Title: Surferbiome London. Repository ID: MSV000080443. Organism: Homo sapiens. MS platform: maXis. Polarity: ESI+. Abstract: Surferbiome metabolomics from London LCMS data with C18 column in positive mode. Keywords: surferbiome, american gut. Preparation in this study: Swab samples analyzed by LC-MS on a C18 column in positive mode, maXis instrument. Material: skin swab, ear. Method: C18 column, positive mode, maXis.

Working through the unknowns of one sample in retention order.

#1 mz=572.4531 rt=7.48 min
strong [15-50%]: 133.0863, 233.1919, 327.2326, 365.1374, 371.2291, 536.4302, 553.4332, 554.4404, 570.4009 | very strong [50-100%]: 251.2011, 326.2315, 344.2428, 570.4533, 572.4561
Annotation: Losses from the precursor: H2O to 554.4404, 2 H2O to 536.4302. Low-mass fragments fit 133.0863 C6H13O3+. No formula scored well. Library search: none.

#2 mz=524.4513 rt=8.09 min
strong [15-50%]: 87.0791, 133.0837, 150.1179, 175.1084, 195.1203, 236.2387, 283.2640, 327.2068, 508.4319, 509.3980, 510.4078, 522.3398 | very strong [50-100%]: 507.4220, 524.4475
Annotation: Losses from the precursor: NH3 to 507.4220. No formula scored well. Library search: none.

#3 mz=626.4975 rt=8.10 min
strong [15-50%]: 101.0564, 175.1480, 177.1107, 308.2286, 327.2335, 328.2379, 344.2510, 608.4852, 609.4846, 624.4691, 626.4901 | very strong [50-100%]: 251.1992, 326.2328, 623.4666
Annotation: Losses from the precursor: H2O to 608.4852. No formula scored well. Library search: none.

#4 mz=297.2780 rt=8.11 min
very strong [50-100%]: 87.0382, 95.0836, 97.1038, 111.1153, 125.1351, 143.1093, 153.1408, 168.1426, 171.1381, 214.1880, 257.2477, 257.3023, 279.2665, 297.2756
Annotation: Best ion formula, uncertain: C19H37O2+. Some main peaks are unassigned, so the spectrum may be mixed.

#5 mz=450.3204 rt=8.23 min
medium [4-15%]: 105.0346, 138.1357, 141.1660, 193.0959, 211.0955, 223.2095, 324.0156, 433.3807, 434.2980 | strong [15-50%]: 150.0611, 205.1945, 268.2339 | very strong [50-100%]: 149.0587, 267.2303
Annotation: Best ion formula, uncertain: C26H44NO5+. A better scan would help confirm this.

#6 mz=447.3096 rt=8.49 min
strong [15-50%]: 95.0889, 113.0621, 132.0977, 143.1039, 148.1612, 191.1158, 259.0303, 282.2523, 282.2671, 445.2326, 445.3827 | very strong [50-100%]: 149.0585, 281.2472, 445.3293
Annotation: Best ion formula, uncertain: C27H43O5+. Some main peaks are unassigned, so the spectrum may be mixed.

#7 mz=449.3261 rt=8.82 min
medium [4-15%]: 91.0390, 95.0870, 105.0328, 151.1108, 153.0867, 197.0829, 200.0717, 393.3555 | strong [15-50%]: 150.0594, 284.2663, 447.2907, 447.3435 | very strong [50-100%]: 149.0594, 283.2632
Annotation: Best ion formula, uncertain: C27H45O5+.
Assigned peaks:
  m/z 91.0390 C3H7O3+
  m/z 105.0328 C7H5O+
  m/z 149.0594 C9H9O2+
  m/z 151.1108 C10H15O+
  m/z 283.2632 C18H35O2+ (loss of C9H10O3)
Candidates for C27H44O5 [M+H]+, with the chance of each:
  CCCCCCCCC=CCCCCCCCC=C1CC(C=CC(=O)OC)(CO)OC1=O, p=0.14
  2-(2-hexadecanoyloxyethoxy)ethyl benzoate, CCCCCCCCCCCCCCCC(=O)OCCOCCOC(=O)c1ccccc1, p=0.04
  other, p=0.82

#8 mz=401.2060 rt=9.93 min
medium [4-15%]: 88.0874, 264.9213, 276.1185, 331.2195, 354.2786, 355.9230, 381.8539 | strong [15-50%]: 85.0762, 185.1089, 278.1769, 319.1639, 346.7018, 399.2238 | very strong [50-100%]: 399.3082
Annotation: Low-mass fragments fit 88.0874 C3H10N3+, 85.0762 C4H9N2+. No formula scored well. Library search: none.
